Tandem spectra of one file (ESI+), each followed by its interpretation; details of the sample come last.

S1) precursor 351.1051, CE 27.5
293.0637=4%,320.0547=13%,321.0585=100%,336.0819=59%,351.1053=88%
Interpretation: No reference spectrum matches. Formula candidates: C15H20NaO8+ 0.51; C21H19O3S+ 0.39; C10H24O11P+ 0.09. If right, neutral C15H20O8, [M+Na]+.

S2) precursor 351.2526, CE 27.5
55.0553=7%,67.0550=28% C5H7+,69.0705=20% C5H9+,79.0548=15% C6H7+,81.0343=18% C5H5O+,81.0706=29% C6H9+,91.0546=7% C7H7+,93.0703=21% C7H9+,95.0496=17% C6H7O+,95.0859=19% C7H11+,97.1017=6% C7H13+,105.0701=7% C8H9+,107.0859=20% C8H11+,109.0651=24% C7H9O+,111.0447=5% C6H7O2+,119.0862=7% C9H11+,121.1013=6% C9H13+,133.1015=13% C10H13+,135.1170=6% C10H15+,137.0597=41% C8H9O2+,151.1117=14% C10H15O+,165.1273=19% C11H17O+,177.0544=6% C10H9O3+,259.2061=6% C18H27O+ loss of C3H8O3,277.1804=14% C17H25O3+ loss of C4H10O,277.2162=28% C18H29O2+ loss of C3H6O2,289.2167=14% C19H29O2+ loss of C2H6O2,351.2527=100% precursor
Interpretation: C21H35O4+; most likely C21H34O4 as [M+H]+. No structure assigned.
Possible structures for C21H34O4 [M+H]+ (probability): 10-Gingerol, CCCCCCCCCC(O)CC(=O)CCc1ccc(O)c(OC)c1: 0.16; other: 0.84

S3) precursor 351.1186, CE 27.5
69.0342=6% C4H5O+,72.0452=100% C3H6NO+,81.0342=6% C5H5O+,99.0445=5% C5H7O2+,108.0450=4% C6H6NO+,117.0550=5% C5H9O3+,166.0859=5% C9H12NO2+,190.0500=8% C10H8NO3+,205.0371=5%,232.0603=14% C12H10NO4+,235.0710=28% C11H11N2O4+,244.0601=14% C13H10NO4+,262.0706=6% C13H12NO5+ loss of C3H7NO2,267.1338=6% C13H19N2O4+ loss of C3O3,274.0698=5%,280.0809=10% C13H14NO6+ loss of C3H5NO,292.0810=9% C14H14NO6+ loss of C2H5NO,303.0969=22% C15H15N2O5+ loss of CH4O2,315.0976=7% C16H15N2O5+ loss of 2 H2O,333.1083=12% C16H17N2O6+ loss of H2O,351.1184=94% precursor
Interpretation: Ion formula probably C16H19N2O7+.

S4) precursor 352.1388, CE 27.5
175.0628=8%,190.0863=100% C11H12NO2+,352.1398=5% precursor
Interpretation: Ion formula probably C17H22NO7+.

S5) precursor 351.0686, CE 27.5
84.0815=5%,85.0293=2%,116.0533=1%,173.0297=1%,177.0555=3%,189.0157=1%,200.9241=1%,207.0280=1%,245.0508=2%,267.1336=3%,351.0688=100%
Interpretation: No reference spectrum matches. No formula scored well. Mass differences fit C6H10O5 to 189.0157. By mass alone: 84.0815 C5H10N+. Often a marker: 84.0815 (lysine or pipecolate immonium); isomers are possible.

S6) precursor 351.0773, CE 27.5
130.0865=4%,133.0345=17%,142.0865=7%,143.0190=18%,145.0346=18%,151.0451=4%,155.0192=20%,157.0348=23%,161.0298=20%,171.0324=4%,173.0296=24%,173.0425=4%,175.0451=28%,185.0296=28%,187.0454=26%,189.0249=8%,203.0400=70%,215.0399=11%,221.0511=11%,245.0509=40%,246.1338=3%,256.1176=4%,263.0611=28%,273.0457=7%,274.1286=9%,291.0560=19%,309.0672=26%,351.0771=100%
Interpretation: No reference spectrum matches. No formula scored well. Mass differences fit C2H2O to 309.0672, C2H4O2 to 291.0560, C6H10O5 to 189.0249, C6H8O6 to 175.0451. By mass alone: 142.0865 C7H12NO2+, 130.0865 C6H12NO2+.

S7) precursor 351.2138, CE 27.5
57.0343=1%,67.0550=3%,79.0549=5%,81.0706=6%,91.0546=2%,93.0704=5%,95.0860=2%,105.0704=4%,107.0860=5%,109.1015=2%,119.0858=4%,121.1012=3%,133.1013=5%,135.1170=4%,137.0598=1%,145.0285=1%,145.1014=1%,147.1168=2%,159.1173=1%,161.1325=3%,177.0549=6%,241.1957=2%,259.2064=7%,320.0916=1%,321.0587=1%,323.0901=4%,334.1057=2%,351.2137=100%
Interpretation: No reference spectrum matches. No formula scored well. By mass alone: 161.1325 C12H17+, 159.1173 C12H15+, 147.1168 C11H15+, 145.1014 C11H13+, 135.1170 C10H15+, 133.1013 C10H13+, 121.1012 C9H13+, 119.0858 C9H11+, 109.1015 C8H13+, 107.0860 C8H11+, 105.0704 C8H9+, 95.0860 C7H11+, 93.0704 C7H9+, 91.0546 C7H7+, 81.0706 C6H9+, 79.0549 C6H7+. Often a marker: 91.0546 (benzyl or tropylium); isomers are possible.

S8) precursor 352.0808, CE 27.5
135.0441=3% C8H7O2+,266.0809=3% C16H12NO3+ loss of C3H2O3,294.0765=2% C17H12NO4+ loss of C2H2O2,296.0914=5% C17H14NO4+ loss of C2O2,306.0751=2% C18H12NO4+ loss of CH2O2,308.0568=3% C17H10NO5+ loss of C2H4O,308.1259=2%,309.0633=1%,322.0706=3% C18H12NO5+ loss of CH2O,323.0788=2%,324.0862=45% C18H14NO5+ loss of CO,336.1224=3%,350.0653=9%,352.0811=100% precursor
Interpretation: Ion formula probably C19H14NO6+.

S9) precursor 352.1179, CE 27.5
224.0707=2%,225.0782=5%,241.0721=2%,257.0666=3%,265.0732=18% C16H11NO3+•,278.0810=2% C17H12NO3+ loss of C3H6O2,281.0680=7% C16H11NO4+•,286.0718=4% C15H12NO5+ loss of C5H6,294.0752=4% C17H12NO4+ loss of C3H6O,305.0683=3%,306.0759=13% C18H12NO4+ loss of C2H6O,308.0913=4% C18H14NO4+ loss of C2H4O,309.0633=46% C17H11NO5+•,309.0981=3%,320.0922=2%,322.0709=3% C18H12NO5+ loss of C2H6,324.0868=40% C18H14NO5+ loss of C2H4,324.1214=2%,334.0708=7%,334.1080=2% C20H16NO4+ loss of H2O,336.0863=14% C19H14NO5+ loss of CH4,337.0574=10%,337.0941=51% C19H15NO5+•,352.1187=100% precursor
Interpretation: C20H18NO5+; most likely C20H17NO5 as [M+H]+. No structure assigned.

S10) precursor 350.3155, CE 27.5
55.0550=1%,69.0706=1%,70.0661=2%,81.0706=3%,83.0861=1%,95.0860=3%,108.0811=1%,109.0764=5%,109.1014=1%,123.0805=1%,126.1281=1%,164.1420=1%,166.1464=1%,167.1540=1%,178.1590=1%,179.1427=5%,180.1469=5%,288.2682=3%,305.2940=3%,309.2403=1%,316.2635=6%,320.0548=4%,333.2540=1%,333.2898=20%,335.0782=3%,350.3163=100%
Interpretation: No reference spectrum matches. Formula candidates: C21H40N3O+ 0.90. If right, neutral C21H39N3O, [M+H]+. If C21H40N3O+: fragment formulas: 333.2898 C21H37N2O+, 288.2682 C20H34N+, 179.1427 C12H19O+, 167.1540 C10H19N2+, 123.0805 C8H11O+, 109.0764 C6H9N2+, 108.0811 C7H10N+, 95.0860 C7H11+, 81.0706 C6H9+, 70.0661 C4H8N+, 69.0706 C5H9+. Mass differences fit NH3 to 333.2898, CH3NO to 305.2940.

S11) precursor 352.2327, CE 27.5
71.0864=14% C5H11+,88.1127=100% C5H14N+
Interpretation: Ion formula probably C16H34NO7+.

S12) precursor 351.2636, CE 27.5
55.0551=2% C4H7+,56.0503=2% C3H6N+,58.0661=4% C3H8N+,59.0612=4% C2H7N2+,67.0550=9% C5H7+,69.0706=8% C5H9+,79.0549=11% C6H7+,81.0707=18% C6H9+,91.0544=4% C7H7+,93.0705=13% C7H9+,94.0659=3% C6H8N+,95.0859=11% C7H11+,96.0813=4% C6H10N+,105.0704=7% C8H9+,107.0859=9% C8H11+,109.0654=3% C7H9O+,109.1014=4% C8H13+,110.0967=3% C7H12N+,119.0862=7% C9H11+,121.1013=9% C9H13+,131.0856=3% C10H11+,133.1012=8% C10H13+,135.1167=3% C10H15+,189.0045=3%,292.2285=8% C18H30NO2+ loss of C2H5NO,324.2518=4%,333.2546=10% C20H33N2O2+ loss of H2O,351.2646=100% precursor
Interpretation: Ion formula probably C20H35N2O3+.

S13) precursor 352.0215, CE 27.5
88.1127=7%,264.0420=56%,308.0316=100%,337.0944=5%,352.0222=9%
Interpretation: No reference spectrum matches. Formula candidates: C15H11ClNO7+ 0.27. Mass differences fit CO2 to 308.0316. By mass alone: 88.1127 C5H14N+.

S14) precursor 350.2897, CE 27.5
58.0661=5% C3H8N+,72.0814=3%,86.0604=3% C4H8NO+,118.0866=5% C5H12NO2+,130.0871=2%,132.1020=24% C6H14NO2+,206.1386=3%,258.2426=71% C15H32NO2+ loss of C3H8O3,306.0753=5%,320.0555=6%,322.0704=4%,332.2786=3% C18H38NO4+ loss of H2O,335.0763=4%,350.2898=100% precursor
Interpretation: Ion formula probably C18H40NO5+.
Possible structures for C18H40NO5 [M]+ (probability): CCCCCCCCCC[N+](CCO)(CC(O)CO)CC(O)CO (in silico): 0.15; other: 0.85

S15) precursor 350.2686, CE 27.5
67.0551=18% C5H7+,79.0550=6% C6H7+,81.0706=20% C6H9+,89.0602=4%,90.0556=100% C3H8NO2+,93.0703=10% C7H9+,94.9632=4%,95.0860=20% C7H11+,107.0858=8% C8H11+,109.1014=6% C8H13+,119.0860=6% C9H11+,121.1009=11% C9H13+,133.1022=9% C10H13+,135.1169=6% C10H15+,149.1318=5% C11H17+,170.1543=5% C10H20NO+,173.1322=5% C13H17+,198.1487=22% C11H20NO2+,227.2010=26% C14H27O2+,242.1788=5%,261.2210=16% C18H29O+ loss of C3H7NO2,306.0768=7%,314.0156=5%,320.0546=22%,334.0705=5%,335.0786=18%,345.2620=4%,350.2687=58% precursor
Interpretation: Tentatively the lipid FA 18:3 amide of alanine (C21H35NO3, [M+H]+).

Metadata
Species named by the depositors: Coptis chinensis
Instrument: Q Exactive
Dataset: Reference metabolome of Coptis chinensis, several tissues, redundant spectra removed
